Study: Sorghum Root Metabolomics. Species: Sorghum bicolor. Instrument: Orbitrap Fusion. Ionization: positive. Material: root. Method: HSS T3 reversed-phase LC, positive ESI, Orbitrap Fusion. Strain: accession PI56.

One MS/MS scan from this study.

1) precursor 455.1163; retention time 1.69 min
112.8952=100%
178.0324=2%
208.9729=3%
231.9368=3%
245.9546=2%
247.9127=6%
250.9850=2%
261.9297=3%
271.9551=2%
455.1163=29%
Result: Ion formula probably C18H24NaO12+. A better scan would help confirm this. Some main peaks are unassigned, so the spectrum may be mixed.
